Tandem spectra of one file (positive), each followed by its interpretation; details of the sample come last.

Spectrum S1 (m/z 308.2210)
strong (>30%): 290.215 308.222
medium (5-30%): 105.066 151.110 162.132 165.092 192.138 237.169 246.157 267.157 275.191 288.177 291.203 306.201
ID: Tentative composition C18H30NO3+. This scan alone may not settle the call. Some main peaks are unassigned, so the spectrum may be mixed. RT = 229 s

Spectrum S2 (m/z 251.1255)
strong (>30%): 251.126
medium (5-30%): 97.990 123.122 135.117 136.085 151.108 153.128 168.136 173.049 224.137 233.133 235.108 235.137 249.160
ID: The ion is C12H20NaO4+. Another ion of the same compound would help confirm this. RT = 230 s

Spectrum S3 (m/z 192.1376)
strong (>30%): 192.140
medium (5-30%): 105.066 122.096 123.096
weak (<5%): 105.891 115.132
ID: C12H18NO+; most likely C12H17NO as [M+H]+. No structure assigned. RT = 231 s

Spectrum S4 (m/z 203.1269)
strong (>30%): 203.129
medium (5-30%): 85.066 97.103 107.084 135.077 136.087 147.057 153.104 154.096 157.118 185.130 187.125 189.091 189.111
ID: The ion is C10H19O4+. This scan alone may not settle the call. RT = 234 s

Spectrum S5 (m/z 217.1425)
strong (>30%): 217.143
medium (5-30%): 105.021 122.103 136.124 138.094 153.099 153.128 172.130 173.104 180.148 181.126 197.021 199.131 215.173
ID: The ion is C11H21O4+. This scan alone may not settle the call. RT = 235 s

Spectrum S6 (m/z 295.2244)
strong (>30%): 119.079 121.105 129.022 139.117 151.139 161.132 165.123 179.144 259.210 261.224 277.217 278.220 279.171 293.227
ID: Tentative composition C18H31O3+. RT = 236 s

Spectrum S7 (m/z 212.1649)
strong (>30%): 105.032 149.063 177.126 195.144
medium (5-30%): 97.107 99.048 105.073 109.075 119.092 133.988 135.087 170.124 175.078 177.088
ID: Tentative composition C12H22NO2+. This scan alone may not settle the call. Some main peaks are unassigned, so the spectrum may be mixed. RT = 238 s

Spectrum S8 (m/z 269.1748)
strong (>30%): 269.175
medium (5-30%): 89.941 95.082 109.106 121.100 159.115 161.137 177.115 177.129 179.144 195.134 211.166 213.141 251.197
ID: Tentative composition C15H25O4+. RT = 239 s

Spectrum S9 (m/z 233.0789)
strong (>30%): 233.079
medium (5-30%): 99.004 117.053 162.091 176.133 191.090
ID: Tentative composition C11H14NaO4+. Another ion of the same compound would help confirm this. RT = 239 s

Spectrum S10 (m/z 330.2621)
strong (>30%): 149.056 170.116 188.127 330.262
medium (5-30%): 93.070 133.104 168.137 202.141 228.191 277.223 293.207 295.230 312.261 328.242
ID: The ion is C18H36NO4+. This scan alone may not settle the call. Some main peaks are unassigned, so the spectrum may be mixed. RT = 241 s

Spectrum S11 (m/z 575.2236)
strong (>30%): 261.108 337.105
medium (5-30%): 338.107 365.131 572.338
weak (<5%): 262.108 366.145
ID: Tentative composition C31H36NaO9+. RT = 245 s.
Annotated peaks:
  261.108 = C13H18NaO4+

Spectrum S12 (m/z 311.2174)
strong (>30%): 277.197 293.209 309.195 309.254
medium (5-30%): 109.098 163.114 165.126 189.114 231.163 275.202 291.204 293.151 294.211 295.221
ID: The ion is C18H31O4+. This scan alone may not settle the call. Some main peaks are unassigned, so the spectrum may be mixed. RT = 246 s

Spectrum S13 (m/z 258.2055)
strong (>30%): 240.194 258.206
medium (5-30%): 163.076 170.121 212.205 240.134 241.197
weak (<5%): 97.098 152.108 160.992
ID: C14H28NO3+; most likely C14H27NO3 as [M+H]+. No structure assigned. RT = 248 s.
Annotated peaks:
  240.194 = C14H26NO2+ (loss of H2O)
  258.206 = C14H28NO3+ (precursor)

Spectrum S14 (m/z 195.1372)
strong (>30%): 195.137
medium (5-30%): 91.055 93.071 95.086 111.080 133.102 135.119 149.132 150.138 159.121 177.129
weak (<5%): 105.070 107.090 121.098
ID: The ion is C12H19O2+. This scan alone may not settle the call. RT = 249 s.
Annotated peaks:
  91.055 = C7H7+
  93.071 = C7H9+
  95.086 = C7H11+
  105.070 = C8H9+ (loss of C4H10O2)
  111.080 = C7H11O+ (loss of C5H8O)
  133.102 = C10H13+ (loss of C2H6O2)
  149.132 = C11H17+ (loss of CH2O2)
  177.129 = C12H17O+ (loss of H2O)
  195.137 = C12H19O2+ (precursor)

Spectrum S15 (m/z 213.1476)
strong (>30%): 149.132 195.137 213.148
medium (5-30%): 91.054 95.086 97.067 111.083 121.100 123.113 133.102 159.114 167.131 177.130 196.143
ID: C12H21O3+; most likely C12H20O3 as [M+H]+. No structure assigned. This scan alone may not settle the call. RT = 249 s.
Annotated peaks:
  91.054 = C7H7+
  95.086 = C7H11+
  121.100 = C9H13+ (loss of C3H8O3)
  133.102 = C10H13+ (loss of C2H8O3)
  149.132 = C11H17+ (loss of CH2O2 + H2O)
  195.137 = C12H19O2+ (loss of H2O)
  213.148 = C12H21O3+ (precursor)

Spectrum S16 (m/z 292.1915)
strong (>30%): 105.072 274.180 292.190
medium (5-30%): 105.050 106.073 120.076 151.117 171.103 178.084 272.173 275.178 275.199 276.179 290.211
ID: Tentative composition C17H26NO3+. RT = 251 s.
Annotated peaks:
  105.072 = C8H9+
  171.103 = C9H15O3+
  274.180 = C17H24NO2+ (loss of H2O)
  292.190 = C17H26NO3+ (precursor)

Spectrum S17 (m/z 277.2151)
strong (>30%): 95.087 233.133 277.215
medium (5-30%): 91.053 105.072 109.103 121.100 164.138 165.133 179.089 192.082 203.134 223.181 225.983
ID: Tentative composition C18H29O2+. RT = 252 s

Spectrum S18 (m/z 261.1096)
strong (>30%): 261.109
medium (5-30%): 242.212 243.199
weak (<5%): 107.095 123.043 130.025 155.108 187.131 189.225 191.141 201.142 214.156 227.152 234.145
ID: Tentative composition C13H18NaO4+. This scan alone may not settle the call. RT = 253 s

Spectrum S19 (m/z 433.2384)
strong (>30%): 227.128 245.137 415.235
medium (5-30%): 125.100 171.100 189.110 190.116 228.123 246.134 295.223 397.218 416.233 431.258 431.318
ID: Tentative composition C21H37O9+. RT = 257 s.
Annotated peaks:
  171.100 = C9H15O3+
  227.128 = C12H19O4+
  245.137 = C12H21O5+
  415.235 = C21H35O8+ (loss of H2O)

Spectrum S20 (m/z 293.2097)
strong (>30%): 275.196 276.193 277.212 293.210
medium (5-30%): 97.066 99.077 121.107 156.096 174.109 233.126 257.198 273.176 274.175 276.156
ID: Tentative composition C18H29O3+. This scan alone may not settle the call. Some main peaks are unassigned, so the spectrum may be mixed. RT = 258 s

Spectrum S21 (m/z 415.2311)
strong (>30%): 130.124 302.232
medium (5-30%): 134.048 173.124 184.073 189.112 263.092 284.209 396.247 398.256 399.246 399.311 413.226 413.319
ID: Tentative composition C21H35O8+. Another ion of the same compound would help confirm this. Some main peaks are unassigned, so the spectrum may be mixed. RT = 258 s

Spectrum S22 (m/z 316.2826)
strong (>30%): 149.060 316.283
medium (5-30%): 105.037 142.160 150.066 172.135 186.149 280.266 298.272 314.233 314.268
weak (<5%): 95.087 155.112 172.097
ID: Tentative composition C18H38NO3+. RT = 259 s

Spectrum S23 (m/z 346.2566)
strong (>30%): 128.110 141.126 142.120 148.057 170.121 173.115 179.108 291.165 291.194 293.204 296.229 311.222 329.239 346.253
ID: Tentative composition C18H36NO5+. This scan alone may not settle the call. Some main peaks are unassigned, so the spectrum may be mixed. RT = 261 s

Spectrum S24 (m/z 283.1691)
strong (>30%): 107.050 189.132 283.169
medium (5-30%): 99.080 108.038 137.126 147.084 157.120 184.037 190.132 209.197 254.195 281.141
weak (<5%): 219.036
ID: The ion is C19H23O2+. This scan alone may not settle the call. RT = 261 s.
Annotated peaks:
  99.080 = C6H11O+
  107.050 = C7H7O+
  283.169 = C19H23O2+ (precursor)

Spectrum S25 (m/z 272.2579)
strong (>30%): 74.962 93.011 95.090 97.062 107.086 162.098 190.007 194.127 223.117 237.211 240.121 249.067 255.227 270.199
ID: Not annotated. RT = 262 s

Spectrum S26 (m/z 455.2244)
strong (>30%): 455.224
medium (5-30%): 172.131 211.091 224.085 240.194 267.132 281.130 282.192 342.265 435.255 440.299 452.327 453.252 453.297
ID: Tentative composition C21H36NaO9+. Another ion of the same compound would help confirm this. RT = 262 s

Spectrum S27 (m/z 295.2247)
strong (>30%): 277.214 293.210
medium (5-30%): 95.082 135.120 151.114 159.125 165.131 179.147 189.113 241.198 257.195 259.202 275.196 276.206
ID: Losses from the precursor: H2O to 277.214. Formula candidates: C18H31O3+, score 0.82. RT = 263 s

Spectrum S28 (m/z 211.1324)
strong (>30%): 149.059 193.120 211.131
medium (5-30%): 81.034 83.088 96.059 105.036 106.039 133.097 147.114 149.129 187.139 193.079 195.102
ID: Tentative composition C12H19O3+. RT = 264 s

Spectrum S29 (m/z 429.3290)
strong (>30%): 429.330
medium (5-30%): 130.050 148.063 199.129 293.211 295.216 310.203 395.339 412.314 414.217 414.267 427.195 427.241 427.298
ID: Tentative composition C23H45N2O5+. This scan alone may not settle the call. RT = 264 s

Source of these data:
Sample origin: Homo sapiens
Acquired on: maXis
Study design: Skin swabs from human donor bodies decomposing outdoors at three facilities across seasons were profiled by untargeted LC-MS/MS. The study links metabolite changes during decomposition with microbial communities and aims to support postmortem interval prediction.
Clinical group: deceased
Material: skin swab
Extract: 80% methanol
Treatment: decomposition of donor body outdoors
Method: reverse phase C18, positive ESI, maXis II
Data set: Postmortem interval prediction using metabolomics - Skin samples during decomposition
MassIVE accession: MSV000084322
